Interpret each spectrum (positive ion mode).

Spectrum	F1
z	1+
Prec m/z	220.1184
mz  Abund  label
42.011  13
43.017  49  C2H3O+
53.038  36  C4H5+
53.067  2
55.016  50
57.033  20  C3H5O+
57.069  27  C4H9+
60.079  7
60.947  4
65.038  5  C5H5+
69.069  21  C5H9+
70.028  100  C3H4NO+
70.055  4
78.984  14
81.068  39
85.026  8
85.064  24  C5H9O+
97.966  20
105.070  15  C8H9+
117.008  20
118.063  37
190.068  44
190.131  4
ID: Ion formula probably C9H18NO5+. Retention time: 39 s.
Possible structures for C9H17NO5 [M+H]+ (probability): 33% pantothenic acid, CC(C)(CO)C(O)C(=O)NCCC(=O)O; 67% not listed

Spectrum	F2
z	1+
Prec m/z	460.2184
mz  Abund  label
43.017  12  C2H3O+
69.032  15  C4H5O+
73.027  12
78.031  15
81.068  17
86.096  13
93.069  13  C7H9+
101.022  38  C4H5O3+
109.064  24  C7H9O+
118.085  16
119.084  28
127.052  11
131.084  17
133.100  43  C10H13+
136.072  18
143.085  78  C11H11+
145.101  53  C11H13+
146.071  26
147.043  18  C9H7O2+
147.117  15  C11H15+
157.100  23  C12H13+
161.096  66  C11H13O+
163.110  18  C11H15O+
171.080  95  C12H11O+
171.119  17
183.116  12  C14H15+
189.091  100  C12H13O2+
189.127  16  C13H17O+
199.109  17
203.105  14
205.043  16
217.121  25  C14H17O2+
219.102  55  C13H15O3+
221.117  16  C13H17O3+
227.107  23  C15H15O2+
263.129  16  C15H19O4+
ID: C21H34NO10+; most likely C21H30O10 as [M+NH4]+. No structure assigned. Retention time: 46 s.

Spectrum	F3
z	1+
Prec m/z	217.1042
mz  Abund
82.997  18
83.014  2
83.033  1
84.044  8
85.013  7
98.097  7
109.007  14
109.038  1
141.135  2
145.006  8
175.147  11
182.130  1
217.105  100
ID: By mass alone: 84.044 C4H6NO+. Possible markers: 84.044 (glutamate or glutamine fragment). No formula scored well. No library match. Retention time: 36 s.

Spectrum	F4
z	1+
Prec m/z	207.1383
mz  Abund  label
43.035  10
43.053  17  C3H7+
55.053  8
57.069  13  C4H9+
67.054  13  C5H7+
69.034  13  C4H5O+
69.051  3
70.036  9
81.070  30  C6H9+
81.086  5
81.102  2
84.959  100
84.994  3
85.028  31  C4H5O2+
85.056  3
93.071  19  C7H9+
95.085  21  C7H11+
97.966  15
105.068  20
107.085  29  C8H11+
107.107  2
109.100  8  C8H13+ (C5H6O2 lost)
117.068  8
119.086  18  C9H11+ (C4H8O2 lost)
119.117  3
121.063  30  C8H9O+ (C5H10O lost)
121.104  2
128.061  5
133.066  8  C9H9O+ (C4H10O lost)
143.085  16  C11H11+ (C2H8O2 lost)
148.088  11  C10H12O+•
149.096  10  C10H13O+ (C3H6O lost)
151.071  4
163.110  48
165.068  7
ID: C13H19O2+; most likely C13H18O2 as [M+H]+. No structure assigned. Retention time: 81 s.

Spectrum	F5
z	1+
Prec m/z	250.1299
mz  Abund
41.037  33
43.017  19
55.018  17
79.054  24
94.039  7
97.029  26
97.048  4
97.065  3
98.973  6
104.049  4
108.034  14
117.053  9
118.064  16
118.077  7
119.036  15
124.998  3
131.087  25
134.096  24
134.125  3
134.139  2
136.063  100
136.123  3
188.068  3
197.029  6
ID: By mass alone: 134.096 C9H12N+, 79.054 C6H7+, 55.018 C3H3O+, 43.017 C2H3O+, 41.037 C3H5+. No formula scored well. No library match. Retention time: 41 s.

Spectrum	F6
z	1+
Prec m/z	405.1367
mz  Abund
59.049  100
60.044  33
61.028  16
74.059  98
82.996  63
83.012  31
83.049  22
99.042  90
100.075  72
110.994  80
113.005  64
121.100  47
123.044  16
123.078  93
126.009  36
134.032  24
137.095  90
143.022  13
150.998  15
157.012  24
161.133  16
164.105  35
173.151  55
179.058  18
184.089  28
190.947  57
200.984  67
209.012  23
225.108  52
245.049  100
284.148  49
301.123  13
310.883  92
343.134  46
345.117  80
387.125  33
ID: Neutral losses: H2O to 387.125, C2H4O2 to 345.117. By mass alone: 161.133 C12H17+, 74.059 C3H8NO+, 61.028 C2H5O2+, 60.044 C2H6NO+, 59.049 C3H7O+. No formula scored well. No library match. Retention time: 39 s.

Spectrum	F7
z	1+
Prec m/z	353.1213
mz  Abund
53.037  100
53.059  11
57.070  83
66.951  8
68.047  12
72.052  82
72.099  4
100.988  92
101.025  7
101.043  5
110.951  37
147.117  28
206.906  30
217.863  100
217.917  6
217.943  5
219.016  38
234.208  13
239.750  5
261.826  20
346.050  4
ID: By mass alone: 147.117 C11H15+, 57.070 C4H9+. No formula scored well. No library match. Retention time: 68 s.

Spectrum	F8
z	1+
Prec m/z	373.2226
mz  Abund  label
95.085  6  C7H11+
107.085  2
109.101  16  C8H13+
119.085  20  C9H11+
121.101  3
133.102  4
135.117  43  C10H15+
137.094  3
175.149  28  C13H19+
193.159  56  C13H21O+
194.161  2
211.169  100  C13H23O2+
211.242  3
212.171  3
ID: Tentatively CC1=C(CCC(C)OC2OC(CO)C(O)C(O)C2O)C(C)(C)CC(=O)C1 or a related isomer (C19H32O7, [M+H]+). Class: Fatty Acyls. Retention time: 89 s.
Possible structures for C19H32O7 [M+H]+ (probability): 56% CC1=C(CCC(C)OC2OC(CO)C(O)C(O)C2O)C(C)(C)CC(=O)C1; 44% not listed

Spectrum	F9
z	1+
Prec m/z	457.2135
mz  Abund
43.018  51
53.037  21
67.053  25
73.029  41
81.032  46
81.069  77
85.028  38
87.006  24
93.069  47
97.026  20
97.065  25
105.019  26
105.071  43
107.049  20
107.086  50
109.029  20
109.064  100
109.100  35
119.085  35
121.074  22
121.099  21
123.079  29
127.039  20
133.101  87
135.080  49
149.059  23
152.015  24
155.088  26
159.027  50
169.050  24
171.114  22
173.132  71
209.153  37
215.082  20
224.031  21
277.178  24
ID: By mass alone: 133.101 C10H13+, 107.086 C8H11+, 105.071 C8H9+, 105.019 C3H5O4+, 87.006 C3H3O3+, 73.029 C3H5O2+, 43.018 C2H3O+. No formula scored well. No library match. Retention time: 86 s.

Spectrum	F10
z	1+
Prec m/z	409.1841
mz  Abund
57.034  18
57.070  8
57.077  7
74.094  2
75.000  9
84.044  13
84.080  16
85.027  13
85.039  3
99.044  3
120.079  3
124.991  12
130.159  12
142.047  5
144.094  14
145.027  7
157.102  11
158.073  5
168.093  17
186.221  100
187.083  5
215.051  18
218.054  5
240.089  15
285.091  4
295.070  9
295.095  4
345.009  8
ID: By mass alone: 157.102 C12H13+, 130.159 C8H20N+, 84.080 C5H10N+, 84.044 C4H6NO+, 57.070 C4H9+, 57.034 C3H5O+. Possible markers: 84.080 (lysine or pipecolate immonium). No formula scored well. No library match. Retention time: 77 s.

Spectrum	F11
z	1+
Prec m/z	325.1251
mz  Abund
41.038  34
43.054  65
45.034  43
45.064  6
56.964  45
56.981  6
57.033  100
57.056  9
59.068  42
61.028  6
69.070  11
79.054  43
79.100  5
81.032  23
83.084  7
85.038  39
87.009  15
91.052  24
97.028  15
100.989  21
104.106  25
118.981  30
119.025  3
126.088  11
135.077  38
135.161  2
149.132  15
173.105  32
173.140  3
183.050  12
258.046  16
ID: By mass alone: 149.132 C11H17+, 104.106 C5H14NO+, 87.009 C3H3O3+, 83.084 C6H11+, 79.054 C6H7+, 69.070 C5H9+, 61.028 C2H5O2+, 57.033 C3H5O+, 45.034 C2H5O+, 43.054 C3H7+, 41.038 C3H5+. Possible markers: 104.106 (choline). No formula scored well. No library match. Retention time: 34 s.

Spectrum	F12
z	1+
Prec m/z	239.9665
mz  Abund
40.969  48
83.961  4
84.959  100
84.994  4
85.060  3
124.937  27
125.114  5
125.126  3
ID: Reads as inorganic or metal-containing ion. Retention time: 26 s.

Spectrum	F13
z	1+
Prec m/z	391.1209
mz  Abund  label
53.955  5
56.964  59
56.981  8
72.102  11
82.997  87  H3O5+
88.112  82
97.026  71  C3H6NaO2+
97.058  2
97.091  5
141.065  9
157.035  47  C3H9O7+
157.073  2
164.060  48
164.086  8
167.020  48
175.005  21
175.022  7  C4H8NaO6+
175.798  20
187.141  44
187.215  3
206.983  31
207.013  4  C6H7O8+
213.073  23  C8H14NaO5+
224.939  41
247.079  100  C8H16NaO7+
247.127  4
247.165  3
331.103  45  C14H19O9+ (H5NaO2 lost)
375.342  18
375.362  6
391.122  72  C14H24NaO11+ precursor
ID: Ion formula probably C14H24NaO11+. Retention time: 35 s.

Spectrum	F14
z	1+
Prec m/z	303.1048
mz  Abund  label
55.018  4  C3H3O+
61.028  9  C2H5O2+
83.049  19  C5H7O+
93.044  9
124.990  5
141.052  56  C5H10NaO3+
141.957  2
158.995  3
159.117  8
163.039  19  C9H7O3+
163.082  1
185.042  21  C6H10NaO5+
203.053  35  C6H12NaO6+
203.109  2
225.034  9
240.140  13
245.162  7
257.127  9
262.159  6
267.100  8
267.132  1
285.122  13
303.105  100  C11H20NaO8+ precursor
ID: Ion formula probably C11H20NaO8+. Retention time: 38 s.

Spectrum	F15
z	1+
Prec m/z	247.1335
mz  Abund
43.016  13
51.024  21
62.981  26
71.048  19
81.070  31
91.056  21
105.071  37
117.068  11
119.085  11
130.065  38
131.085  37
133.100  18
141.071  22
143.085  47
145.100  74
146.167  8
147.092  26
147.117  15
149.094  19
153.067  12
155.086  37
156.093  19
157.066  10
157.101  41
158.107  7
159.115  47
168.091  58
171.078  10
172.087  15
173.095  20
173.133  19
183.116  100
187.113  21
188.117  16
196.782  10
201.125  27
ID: Neutral losses: C2H4O2 to 187.113, C2H2O3 to 173.133. By mass alone: 173.133 C13H17+, 157.101 C12H13+, 155.086 C12H11+, 147.117 C11H15+, 145.100 C11H13+, 143.085 C11H11+, 141.071 C11H9+, 119.085 C9H11+, 105.071 C8H9+, 81.070 C6H9+, 51.024 C4H3+. No formula scored well. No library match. Retention time: 55 s.

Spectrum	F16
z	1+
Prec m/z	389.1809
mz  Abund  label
79.053  7  C6H7+
81.034  9  C5H5O+
84.080  8
93.068  6
97.065  9  C6H9O+
98.031  5
99.044  14  C5H7O2+
103.039  6  C4H7O3+
105.069  15  C8H9+
107.085  44  C8H11+
109.026  6
121.065  8  C8H9O+
121.100  17  C9H13+
124.119  6
127.038  12  C6H7O3+
131.086  6  C10H11+
133.101  7  C10H13+
135.117  9  C10H15+
145.101  35  C11H13+
147.114  7
149.096  26  C10H13O+
159.116  7  C12H15+
163.111  32  C11H15O+
169.120  8
173.096  15  C12H13O+
181.121  23  C11H17O2+
191.107  100  C12H15O2+
192.109  7
199.112  6  C14H15O+
201.112  8  C10H17O4+
209.117  21  C12H17O3+
210.118  7
282.081  7
345.206  6
349.113  5
353.155  10
ID: C18H29O9+; most likely C18H28O9 as [M+H]+. No structure assigned. Retention time: 88 s.

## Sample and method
Sample origin: Thapsia garganica
Preparation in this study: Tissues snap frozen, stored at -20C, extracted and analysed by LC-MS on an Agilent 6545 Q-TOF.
Title: Thapsia Chemical Defense
Keywords: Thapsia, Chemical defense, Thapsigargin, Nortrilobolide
